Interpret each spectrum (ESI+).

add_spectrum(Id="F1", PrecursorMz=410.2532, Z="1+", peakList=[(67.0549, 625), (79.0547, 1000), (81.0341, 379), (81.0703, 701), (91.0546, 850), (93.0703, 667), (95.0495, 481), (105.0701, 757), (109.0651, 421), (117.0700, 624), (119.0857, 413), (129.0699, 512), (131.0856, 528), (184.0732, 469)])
Tentative formulas, best first: C22H36NO6+ (100% of fragment height). If C22H36NO6+: peaks explained: 131.0856 C10H11+, 129.0699 C10H9+, 119.0857 C9H11+, 117.0700 C9H9+, 109.0651 C7H9O+, 105.0701 C8H9+, 95.0495 C6H7O+, 93.0703 C7H9+, 91.0546 C7H7+, 81.0703 C6H9+, 81.0341 C5H5O+, 79.0547 C6H7+, 67.0549 C5H7+. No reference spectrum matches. tR 2.5 min.

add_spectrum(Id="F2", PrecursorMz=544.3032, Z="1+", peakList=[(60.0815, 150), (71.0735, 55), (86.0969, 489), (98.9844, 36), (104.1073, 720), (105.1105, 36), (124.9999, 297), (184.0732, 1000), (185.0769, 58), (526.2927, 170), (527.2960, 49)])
Fragments with one fitting formula: 104.1073 C5H14NO+, 86.0969 C5H12N+, 60.0815 C3H10N+. Possible markers: 104.1073 (choline). Tentative formulas, best first: C32H43NNaO5+ (87% of fragment height). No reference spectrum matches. tR 2.6 min.

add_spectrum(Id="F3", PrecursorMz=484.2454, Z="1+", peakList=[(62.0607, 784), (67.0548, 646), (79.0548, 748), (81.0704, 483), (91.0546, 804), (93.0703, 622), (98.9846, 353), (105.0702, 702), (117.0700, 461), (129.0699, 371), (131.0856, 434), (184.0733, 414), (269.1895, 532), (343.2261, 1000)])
Ion formula probably C24H39NO7P+. Another ion of the same compound would help confirm this. tR 2.6 min.
Annotated peaks: 62.0607: C2H8NO+; 67.0548: C5H7+; 79.0548: C6H7+; 81.0704: C6H9+; 91.0546: C7H7+; 93.0703: C7H9+; 98.9846: H4O4P+; 105.0702: C8H9+; 117.0700: C9H9+; 129.0699: C10H9+; 131.0856: C10H11+

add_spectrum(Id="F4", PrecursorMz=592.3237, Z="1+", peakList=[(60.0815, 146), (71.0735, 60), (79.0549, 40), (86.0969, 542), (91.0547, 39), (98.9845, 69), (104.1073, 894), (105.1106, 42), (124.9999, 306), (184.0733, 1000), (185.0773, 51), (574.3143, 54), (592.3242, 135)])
[M+H]+ of C28H50NO10P; a weak lead is 2-(prostaglandin H2)-glycero-3-phosphocholine, CCCCCC(O)C=CC1C2CC(OO2)C1CC=CCCCC(=O)OC(CO)COP(=O)([O-])OCC[N+](C)(C)C or something close to it. Class: Fatty Acyls. tR 2.6 min.
Candidates for C28H50NO10P [M+H]+, with the chance of each: 2-(prostaglandin H2)-glycero-3-phosphocholine, CCCCCC(O)C=CC1C2CC(OO2)C1CC=CCCCC(=O)OC(CO)COP(=O)([O-])OCC[N+](C)(C)C: 0.17; 2-(prostaglandin E2)-glycero-3-phosphocholine, CCCCCC(O)C=CC1C(O)CC(=O)C1CC=CCCCC(=O)OC(CO)COP(=O)([O-])OCC[N+](C)(C)C: 0.12; other: 0.71
Annotated peaks: 60.0815: C3H10N+; 86.0969: C5H12N+; 98.9845: H4O4P+; 104.1073: C5H14NO+; 124.9999: C2H6O4P+; 574.3143: C28H49NO9P+ (loss of H2O); 592.3242: C28H51NO10P+ (precursor)

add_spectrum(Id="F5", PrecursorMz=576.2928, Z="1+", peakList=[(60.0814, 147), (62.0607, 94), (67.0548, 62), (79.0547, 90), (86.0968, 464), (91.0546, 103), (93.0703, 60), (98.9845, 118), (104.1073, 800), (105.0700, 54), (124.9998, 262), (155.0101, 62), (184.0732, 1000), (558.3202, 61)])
Tentative formulas, best first: C27H47NO10P+ (93% of fragment height); C32H43NNaO7+ (93% of fragment height). Top candidate: [M+H]+ of C27H46NO10P. If C27H47NO10P+: fragments: 155.0101 C3H8O5P+, 124.9998 C2H6O4P+, 105.0700 C8H9+, 104.1073 C5H14NO+, 98.9845 H4O4P+, 93.0703 C7H9+, 91.0546 C7H7+, 86.0968 C5H12N+, 79.0547 C6H7+, 67.0548 C5H7+, 62.0607 C2H8NO+, 60.0814 C3H10N+. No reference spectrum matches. tR 2.6 min.

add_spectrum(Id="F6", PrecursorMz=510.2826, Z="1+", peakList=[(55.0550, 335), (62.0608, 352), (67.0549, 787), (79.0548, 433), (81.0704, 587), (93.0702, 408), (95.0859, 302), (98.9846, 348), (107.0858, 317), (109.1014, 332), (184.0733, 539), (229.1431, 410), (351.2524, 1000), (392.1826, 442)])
Ion formula probably C23H45NO9P+. Another ion of the same compound would help confirm this. tR 2.5 min.
Annotated peaks: 55.0550: C4H7+; 62.0608: C2H8NO+; 67.0549: C5H7+; 79.0548: C6H7+; 81.0704: C6H9+; 93.0702: C7H9+; 95.0859: C7H11+; 98.9846: H4O4P+; 107.0858: C8H11+; 109.1014: C8H13+; 229.1431: C12H21O4+; 351.2524: C21H35O4+ (loss of C2H10NO5P); 392.1826: C17H31NO7P+ (loss of C6H14O2)

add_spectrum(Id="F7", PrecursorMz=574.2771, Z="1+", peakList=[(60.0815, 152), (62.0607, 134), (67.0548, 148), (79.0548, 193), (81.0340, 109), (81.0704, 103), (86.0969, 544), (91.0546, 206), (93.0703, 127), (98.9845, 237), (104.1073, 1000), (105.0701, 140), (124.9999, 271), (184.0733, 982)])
Fragments with one fitting formula: 105.0701 C8H9+, 104.1073 C5H14NO+, 93.0703 C7H9+, 91.0546 C7H7+, 86.0969 C5H12N+, 81.0704 C6H9+, 81.0340 C5H5O+, 79.0548 C6H7+, 67.0548 C5H7+, 62.0607 C2H8NO+, 60.0815 C3H10N+. Possible markers: 104.1073 (choline), 91.0546 (benzyl or tropylium). Tentative formulas, best first: C27H45NO10P+ (100% of fragment height). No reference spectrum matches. tR 2.6 min.

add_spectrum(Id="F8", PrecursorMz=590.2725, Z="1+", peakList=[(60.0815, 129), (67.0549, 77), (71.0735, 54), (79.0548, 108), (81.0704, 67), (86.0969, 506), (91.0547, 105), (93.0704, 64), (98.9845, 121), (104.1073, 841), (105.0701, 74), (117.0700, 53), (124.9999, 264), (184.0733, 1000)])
Fragments with one fitting formula: 117.0700 C9H9+, 105.0701 C8H9+, 104.1073 C5H14NO+, 93.0704 C7H9+, 91.0547 C7H7+, 86.0969 C5H12N+, 81.0704 C6H9+, 79.0548 C6H7+, 67.0549 C5H7+, 60.0815 C3H10N+. Possible markers: 104.1073 (choline). Tentative formulas, best first: C27H45NO11P+ (100% of fragment height). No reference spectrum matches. tR 2.5 min.

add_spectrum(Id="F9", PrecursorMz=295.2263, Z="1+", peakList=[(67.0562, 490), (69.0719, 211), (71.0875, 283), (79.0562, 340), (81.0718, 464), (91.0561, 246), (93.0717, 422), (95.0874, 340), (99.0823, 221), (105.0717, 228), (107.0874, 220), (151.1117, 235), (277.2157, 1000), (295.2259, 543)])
Composition C18H31O3+; not identified further. This scan alone may not settle the call. Some main peaks are unassigned, so the spectrum may be mixed. tR 2.5 min.

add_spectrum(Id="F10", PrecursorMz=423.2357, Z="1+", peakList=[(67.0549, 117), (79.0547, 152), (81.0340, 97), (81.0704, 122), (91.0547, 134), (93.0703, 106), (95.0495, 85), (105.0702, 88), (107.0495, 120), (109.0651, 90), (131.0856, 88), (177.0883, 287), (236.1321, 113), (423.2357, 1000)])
Fragments with one fitting formula: 131.0856 C10H11+, 109.0651 C7H9O+, 107.0495 C7H7O+, 105.0702 C8H9+, 95.0495 C6H7O+, 93.0703 C7H9+, 91.0547 C7H7+, 81.0704 C6H9+, 81.0340 C5H5O+, 79.0547 C6H7+, 67.0549 C5H7+. Possible markers: 91.0547 (benzyl or tropylium). Formula: undetermined. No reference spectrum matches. tR 2.5 min.

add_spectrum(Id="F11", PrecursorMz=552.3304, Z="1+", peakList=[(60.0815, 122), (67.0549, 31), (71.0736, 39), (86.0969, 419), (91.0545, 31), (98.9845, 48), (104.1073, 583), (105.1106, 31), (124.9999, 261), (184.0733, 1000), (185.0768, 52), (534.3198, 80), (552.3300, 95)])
Tentatively the lipid LPC 18:2;O2 (C26H50NO9P, [M+H]+). tR 2.5 min.
Annotated peaks: 60.0815: C3H10N+; 86.0969: C5H12N+; 98.9845: H4O4P+; 104.1073: C5H14NO+; 124.9999: C2H6O4P+; 534.3198: C26H49NO8P+ (loss of H2O); 552.3300: C26H51NO9P+ (precursor)

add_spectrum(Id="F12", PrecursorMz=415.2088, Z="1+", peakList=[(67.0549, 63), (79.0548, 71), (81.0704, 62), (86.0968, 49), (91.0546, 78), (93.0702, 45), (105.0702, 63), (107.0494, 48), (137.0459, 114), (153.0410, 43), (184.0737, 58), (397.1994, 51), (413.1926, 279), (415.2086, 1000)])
Losses from the precursor: H2O to 397.1994. Fragments with one fitting formula: 107.0494 C7H7O+, 105.0702 C8H9+, 93.0702 C7H9+, 91.0546 C7H7+, 86.0968 C5H12N+, 81.0704 C6H9+, 79.0548 C6H7+, 67.0549 C5H7+. Possible markers: 91.0546 (benzyl or tropylium). Formula: undetermined. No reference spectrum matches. tR 2.5 min.

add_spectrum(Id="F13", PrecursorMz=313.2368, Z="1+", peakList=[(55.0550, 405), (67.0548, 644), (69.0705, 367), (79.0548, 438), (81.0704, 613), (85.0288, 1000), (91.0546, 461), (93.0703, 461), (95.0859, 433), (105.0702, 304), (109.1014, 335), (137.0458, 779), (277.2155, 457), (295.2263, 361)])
Ion C18H33O4+, likely [M+H]+ of C18H32O4; structure open. tR 2.5 min.
Annotated peaks: 55.0550: C4H7+; 67.0548: C5H7+; 69.0705: C5H9+; 79.0548: C6H7+; 81.0704: C6H9+; 85.0288: C4H5O2+; 91.0546: C7H7+; 93.0703: C7H9+; 95.0859: C7H11+; 105.0702: C8H9+; 109.1014: C8H13+; 295.2263: C18H31O3+ (loss of H2O)

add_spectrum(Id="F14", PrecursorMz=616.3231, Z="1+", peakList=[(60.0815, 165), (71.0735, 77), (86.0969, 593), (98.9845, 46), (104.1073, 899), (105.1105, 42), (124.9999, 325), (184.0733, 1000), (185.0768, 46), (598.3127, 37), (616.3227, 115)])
Tentatively the lipid LPC 22:6;O3 (C30H50NO10P, [M+H]+). tR 2.6 min.
Annotated peaks: 60.0815: C3H10N+; 86.0969: C5H12N+; 98.9845: H4O4P+; 104.1073: C5H14NO+; 124.9999: C2H6O4P+; 616.3227: C30H51NO10P+ (precursor)

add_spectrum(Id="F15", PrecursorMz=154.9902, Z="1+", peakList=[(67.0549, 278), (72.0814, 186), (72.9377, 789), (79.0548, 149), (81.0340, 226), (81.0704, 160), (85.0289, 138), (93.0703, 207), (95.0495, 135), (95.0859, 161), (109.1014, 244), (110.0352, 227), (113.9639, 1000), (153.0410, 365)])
Reads as iron adduct ion (FeC4H7N2O+). tR 2.5 min.

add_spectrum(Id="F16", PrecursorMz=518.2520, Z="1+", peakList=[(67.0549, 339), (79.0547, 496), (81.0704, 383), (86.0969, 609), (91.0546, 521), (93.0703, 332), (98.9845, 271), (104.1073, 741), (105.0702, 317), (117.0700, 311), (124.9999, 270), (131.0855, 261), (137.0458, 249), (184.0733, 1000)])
Fragments with one fitting formula: 131.0855 C10H11+, 117.0700 C9H9+, 105.0702 C8H9+, 104.1073 C5H14NO+, 93.0703 C7H9+, 91.0546 C7H7+, 86.0969 C5H12N+, 81.0704 C6H9+, 79.0547 C6H7+, 67.0549 C5H7+. Possible markers: 104.1073 (choline), 91.0546 (benzyl or tropylium). Tentative formulas, best first: C24H41NO9P+ (96% of fragment height). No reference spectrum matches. tR 2.5 min.

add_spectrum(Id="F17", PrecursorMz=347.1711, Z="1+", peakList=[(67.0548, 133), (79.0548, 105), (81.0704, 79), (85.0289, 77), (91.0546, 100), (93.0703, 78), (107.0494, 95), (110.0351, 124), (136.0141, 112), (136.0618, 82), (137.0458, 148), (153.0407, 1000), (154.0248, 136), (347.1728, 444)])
Fragments with one fitting formula: 110.0351 C4H4N3O+, 107.0494 C7H7O+, 93.0703 C7H9+, 91.0546 C7H7+, 85.0289 C4H5O2+, 81.0704 C6H9+, 79.0548 C6H7+, 67.0548 C5H7+. Tentative formulas, best first: C17H23N4O4+ (92% of fragment height). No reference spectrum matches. tR 2.5 min.

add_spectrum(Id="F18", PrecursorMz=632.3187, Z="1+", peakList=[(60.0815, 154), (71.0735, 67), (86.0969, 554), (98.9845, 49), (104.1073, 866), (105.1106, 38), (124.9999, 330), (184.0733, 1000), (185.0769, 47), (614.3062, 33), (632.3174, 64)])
Fragments with one fitting formula: 104.1073 C5H14NO+, 86.0969 C5H12N+, 60.0815 C3H10N+. Possible markers: 104.1073 (choline). Tentative formulas, best first: C35H47NNaO8+ (88% of fragment height). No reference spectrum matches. tR 2.5 min.

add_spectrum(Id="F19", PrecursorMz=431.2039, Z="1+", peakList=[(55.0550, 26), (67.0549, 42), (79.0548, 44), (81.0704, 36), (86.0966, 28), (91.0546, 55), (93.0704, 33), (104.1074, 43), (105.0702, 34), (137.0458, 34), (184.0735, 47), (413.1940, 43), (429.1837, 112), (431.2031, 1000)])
Losses from the precursor: H2O to 413.1940. Fragments with one fitting formula: 105.0702 C8H9+, 104.1074 C5H14NO+, 93.0704 C7H9+, 91.0546 C7H7+, 86.0966 C5H12N+, 81.0704 C6H9+, 79.0548 C6H7+, 67.0549 C5H7+, 55.0550 C4H7+. Possible markers: 104.1074 (choline), 91.0546 (benzyl or tropylium). Formula: undetermined. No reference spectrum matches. tR 2.5 min.

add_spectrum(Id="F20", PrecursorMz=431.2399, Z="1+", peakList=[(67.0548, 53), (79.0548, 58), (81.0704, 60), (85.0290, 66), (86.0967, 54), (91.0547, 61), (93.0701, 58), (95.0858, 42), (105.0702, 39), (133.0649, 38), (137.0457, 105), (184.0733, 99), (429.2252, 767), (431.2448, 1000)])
Fragments with one fitting formula: 105.0702 C8H9+, 95.0858 C7H11+, 93.0701 C7H9+, 91.0547 C7H7+, 86.0967 C5H12N+, 85.0290 C4H5O2+, 81.0704 C6H9+, 79.0548 C6H7+, 67.0548 C5H7+. Formula: undetermined. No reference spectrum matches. tR 2.6 min.

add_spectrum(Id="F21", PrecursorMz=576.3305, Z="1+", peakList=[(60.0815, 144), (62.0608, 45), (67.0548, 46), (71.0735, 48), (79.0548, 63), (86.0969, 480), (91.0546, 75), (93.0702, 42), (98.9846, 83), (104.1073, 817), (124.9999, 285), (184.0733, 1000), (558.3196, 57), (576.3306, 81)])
Ion C28H51NO9P+, likely [M+H]+ of C28H50NO9P; structure open. Class: Glycerophospholipids. tR 2.6 min.
Annotated peaks: 60.0815: C3H10N+; 62.0608: C2H8NO+; 67.0548: C5H7+; 79.0548: C6H7+; 86.0969: C5H12N+; 91.0546: C7H7+; 93.0702: C7H9+; 98.9846: H4O4P+; 104.1073: C5H14NO+; 124.9999: C2H6O4P+; 558.3196: C28H49NO8P+ (loss of H2O); 576.3306: C28H51NO9P+ (precursor)

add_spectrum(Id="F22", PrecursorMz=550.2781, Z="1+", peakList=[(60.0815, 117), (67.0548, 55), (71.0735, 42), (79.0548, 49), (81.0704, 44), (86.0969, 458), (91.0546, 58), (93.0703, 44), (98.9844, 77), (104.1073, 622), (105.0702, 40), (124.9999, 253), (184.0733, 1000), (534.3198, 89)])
Fragments with one fitting formula: 104.1073 C5H14NO+, 91.0546 C7H7+, 86.0969 C5H12N+, 67.0548 C5H7+, 60.0815 C3H10N+. Possible markers: 104.1073 (choline). Tentative formulas, best first: C25H45NO10P+ (95% of fragment height). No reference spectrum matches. tR 2.5 min.

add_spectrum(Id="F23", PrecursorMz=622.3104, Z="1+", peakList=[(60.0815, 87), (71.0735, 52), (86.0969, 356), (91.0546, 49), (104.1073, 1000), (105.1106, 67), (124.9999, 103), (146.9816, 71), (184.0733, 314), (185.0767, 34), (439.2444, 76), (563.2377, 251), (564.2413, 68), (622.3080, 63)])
Tentatively the lipid PC 22:5;O (C30H50NO9P, [M+Na]+). tR 2.6 min.
Annotated peaks: 60.0815: C3H10N+; 86.0969: C5H12N+; 91.0546: C7H7+; 104.1073: C5H14NO+; 146.9816: C2H5NaO4P+; 563.2377: C27H41NaO9P+ (loss of C3H9N); 622.3080: C30H50NNaO9P+ (precursor)

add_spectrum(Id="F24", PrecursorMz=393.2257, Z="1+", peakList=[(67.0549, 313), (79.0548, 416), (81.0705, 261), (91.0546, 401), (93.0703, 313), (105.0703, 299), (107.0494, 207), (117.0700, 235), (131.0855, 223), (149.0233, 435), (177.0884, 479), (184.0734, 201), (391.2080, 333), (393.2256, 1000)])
Fragments with one fitting formula: 131.0855 C10H11+, 117.0700 C9H9+, 107.0494 C7H7O+, 105.0703 C8H9+, 93.0703 C7H9+, 91.0546 C7H7+, 81.0705 C6H9+, 79.0548 C6H7+, 67.0549 C5H7+. Possible markers: 91.0546 (benzyl or tropylium). Formula: undetermined. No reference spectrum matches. tR 2.6 min.

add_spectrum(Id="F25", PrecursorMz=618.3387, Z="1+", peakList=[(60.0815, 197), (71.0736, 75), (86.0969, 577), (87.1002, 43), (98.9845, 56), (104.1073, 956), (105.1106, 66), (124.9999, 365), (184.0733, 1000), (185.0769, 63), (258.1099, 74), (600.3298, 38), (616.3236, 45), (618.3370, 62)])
Ion C30H53NO10P+, likely [M+H]+ of C30H52NO10P; structure open. Class: Glycerophospholipids. tR 2.6 min.
Annotated peaks: 60.0815: C3H10N+; 86.0969: C5H12N+; 98.9845: H4O4P+; 104.1073: C5H14NO+; 124.9999: C2H6O4P+; 258.1099: C8H21NO6P+; 618.3370: C30H53NO10P+ (precursor)

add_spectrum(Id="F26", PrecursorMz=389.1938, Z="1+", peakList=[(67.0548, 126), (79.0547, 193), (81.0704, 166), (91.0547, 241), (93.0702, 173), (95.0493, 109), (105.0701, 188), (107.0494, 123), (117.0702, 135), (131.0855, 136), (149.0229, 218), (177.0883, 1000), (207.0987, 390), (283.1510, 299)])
Composition C22H29O6+; not identified further. This scan alone may not settle the call. tR 2.5 min.
Annotated peaks: 67.0548: C5H7+; 79.0547: C6H7+; 81.0704: C6H9+; 91.0547: C7H7+; 93.0702: C7H9+; 95.0493: C6H7O+; 105.0701: C8H9+; 107.0494: C7H7O+; 117.0702: C9H9+; 131.0855: C10H11+; 149.0229: C8H5O3+

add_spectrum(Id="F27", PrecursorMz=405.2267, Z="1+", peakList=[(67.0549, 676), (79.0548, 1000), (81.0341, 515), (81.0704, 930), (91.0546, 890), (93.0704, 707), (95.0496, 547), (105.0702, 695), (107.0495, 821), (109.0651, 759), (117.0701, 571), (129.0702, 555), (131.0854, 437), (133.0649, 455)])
Ion formula probably C23H33O6+. tR 2.5 min.
Annotated peaks: 67.0549: C5H7+; 79.0548: C6H7+; 81.0341: C5H5O+; 81.0704: C6H9+; 91.0546: C7H7+; 93.0704: C7H9+; 95.0496: C6H7O+; 105.0702: C8H9+; 107.0495: C7H7O+; 109.0651: C7H9O+; 117.0701: C9H9+; 129.0702: C10H9+; 131.0854: C10H11+; 133.0649: C9H9O+

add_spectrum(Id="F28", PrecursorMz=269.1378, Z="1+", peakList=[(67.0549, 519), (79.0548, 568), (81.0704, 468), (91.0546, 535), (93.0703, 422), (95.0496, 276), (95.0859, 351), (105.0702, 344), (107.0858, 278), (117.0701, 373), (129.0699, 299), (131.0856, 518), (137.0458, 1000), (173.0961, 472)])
Composition C14H21O5+; not identified further. This scan alone may not settle the call. tR 2.6 min.
Annotated peaks: 67.0549: C5H7+; 79.0548: C6H7+ (loss of C8H14O5); 81.0704: C6H9+ (loss of C8H12O5); 91.0546: C7H7+ (loss of C7H14O5); 93.0703: C7H9+ (loss of C7H12O5); 95.0496: C6H7O+ (loss of C8H14O4); 95.0859: C7H11+ (loss of C7H10O5); 105.0702: C8H9+ (loss of C6H12O5); 107.0858: C8H11+ (loss of C6H10O5); 117.0701: C9H9+ (loss of C5H12O5); 129.0699: C10H9+ (loss of C4H12O5); 131.0856: C10H11+ (loss of C4H10O5); 173.0961: C12H13O+ (loss of C2H8O4)

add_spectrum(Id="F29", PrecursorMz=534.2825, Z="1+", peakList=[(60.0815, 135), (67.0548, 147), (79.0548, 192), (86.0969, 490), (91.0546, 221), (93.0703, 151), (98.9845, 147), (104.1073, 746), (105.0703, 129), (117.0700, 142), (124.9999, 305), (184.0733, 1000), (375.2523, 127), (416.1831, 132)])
Ion formula probably C25H45NO9P+. Another ion of the same compound would help confirm this. tR 2.6 min.
Annotated peaks: 60.0815: C3H10N+; 67.0548: C5H7+; 79.0548: C6H7+; 86.0969: C5H12N+; 91.0546: C7H7+; 93.0703: C7H9+; 98.9845: H4O4P+; 104.1073: C5H14NO+; 105.0703: C8H9+; 117.0700: C9H9+; 124.9999: C2H6O4P+; 375.2523: C23H35O4+ (loss of C2H10NO5P); 416.1831: C19H31NO7P+ (loss of C6H14O2)

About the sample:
Organism or sample type: Mus musculus
MS platform: Q Exactive
Sample metadata: material: heart slices; latitude and longitude as deposited: 35.19 N, 97.44 W; method: C8 column, positive mode, Q Exactive; extract: methanol-water (1:1)
Title: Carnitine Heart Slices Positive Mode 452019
